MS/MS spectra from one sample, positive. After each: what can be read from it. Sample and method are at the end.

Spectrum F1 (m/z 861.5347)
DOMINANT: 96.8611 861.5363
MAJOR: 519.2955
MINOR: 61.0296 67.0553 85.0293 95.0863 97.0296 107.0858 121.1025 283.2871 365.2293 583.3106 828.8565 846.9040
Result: By mass alone: 121.1025 C9H13+, 107.0858 C8H11+, 97.0296 C5H5O2+, 95.0863 C7H11+, 85.0293 C4H5O2+, 67.0553 C5H7+, 61.0296 C2H5O2+.

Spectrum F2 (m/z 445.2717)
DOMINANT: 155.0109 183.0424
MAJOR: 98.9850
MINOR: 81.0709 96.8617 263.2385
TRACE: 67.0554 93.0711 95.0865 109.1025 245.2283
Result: Ranked ion formulas (unconfirmed): C23H42O6P+ (score 0.71, explains 93%); C28H38NaO3+ (score 0.10, explains 93%). The first would be C23H41O6P as [M+H]+. Assuming C23H42O6P+: peaks explained: 263.2385 C18H31O+, 183.0424 C5H12O5P+, 155.0109 C3H8O5P+, 98.9850 H4O4P+, 95.0865 C7H11+, 81.0709 C6H9+.

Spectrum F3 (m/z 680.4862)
DOMINANT: 184.0743 [C5H15NO4P+]
MINOR: 86.0975 [C5H12N+] 125.0007 [C2H6O4P+] 680.4878 [C35H71NO9P+ (precursor)]
TRACE: 60.0821 [C3H10N+] 71.0742 79.9684 96.8604 104.1081
Result: Ion formula probably C35H71NO9P+. Class: Glycerophospholipids. (p = 0.68).

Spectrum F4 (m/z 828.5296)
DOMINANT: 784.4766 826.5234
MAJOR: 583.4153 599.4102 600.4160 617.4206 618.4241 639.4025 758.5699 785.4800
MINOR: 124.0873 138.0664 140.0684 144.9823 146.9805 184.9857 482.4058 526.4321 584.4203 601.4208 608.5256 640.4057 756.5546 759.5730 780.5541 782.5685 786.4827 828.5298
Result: By mass alone: 138.0664 C6H8N3O+, 124.0873 C6H10N3+.

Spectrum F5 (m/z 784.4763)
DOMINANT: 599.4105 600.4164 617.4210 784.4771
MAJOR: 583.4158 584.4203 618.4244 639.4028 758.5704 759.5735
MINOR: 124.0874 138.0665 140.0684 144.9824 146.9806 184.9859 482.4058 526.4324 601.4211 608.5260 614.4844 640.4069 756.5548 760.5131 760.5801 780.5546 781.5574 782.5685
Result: By mass alone: 138.0665 C6H8N3O+, 124.0874 C6H10N3+.

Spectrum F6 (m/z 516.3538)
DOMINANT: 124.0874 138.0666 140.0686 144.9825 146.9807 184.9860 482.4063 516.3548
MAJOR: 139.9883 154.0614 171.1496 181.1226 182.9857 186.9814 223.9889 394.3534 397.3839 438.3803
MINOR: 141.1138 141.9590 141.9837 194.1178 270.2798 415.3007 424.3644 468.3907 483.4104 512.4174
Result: By mass alone: 154.0614 C6H8N3O2+, 141.1138 C6H13N4+, 138.0666 C6H8N3O+, 124.0874 C6H10N3+.

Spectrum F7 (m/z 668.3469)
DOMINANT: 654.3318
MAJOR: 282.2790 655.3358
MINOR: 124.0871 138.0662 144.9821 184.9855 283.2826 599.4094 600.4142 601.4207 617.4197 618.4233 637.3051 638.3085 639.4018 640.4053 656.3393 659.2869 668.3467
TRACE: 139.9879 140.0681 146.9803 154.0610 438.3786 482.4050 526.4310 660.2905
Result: By mass alone: 138.0662 C6H8N3O+, 124.0871 C6H10N3+.

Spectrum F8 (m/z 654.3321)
DOMINANT: 337.0244 [C11H15O8P2+] 637.3073 [C33H51O8P2+ (loss of NH3)]
MAJOR: 57.0710 [C4H9+] 83.0501 [C5H7O+] 96.8639 147.1173 [C11H15+] 525.1821 [C25H35O8P2+ (loss of C8H19N)] 581.2444 [C29H43O8P2+ (loss of C4H11N)]
MINOR: 96.8581 239.0477 [C11H12O4P+] 393.0880 [C15H23O8P2+] 469.1215 [C21H27O8P2+ (loss of C12H27N)]
TRACE: 91.0552 [C7H7+] 141.0707 [C11H9+] 159.0811 175.0167 227.0484
Result: Tentatively CC(C)(C)c1ccc(OP2(=O)OCC3(CO2)COP(=O)(Oc2ccc(C(C)(C)C)cc2C(C)(C)C)OC3)c(C(C)(C)C)c1 (C33H50O8P2, [M+NH4]+). (p = 0.51).
Possible structures for C33H50O8P2 [M+NH4]+ (probability): CC(C)(C)c1ccc(OP2(=O)OCC3(CO2)COP(=O)(Oc2ccc(C(C)(C)C)cc2C(C)(C)C)OC3)c(C(C)(C)C)c1, p=0.51 | something else, p=0.49
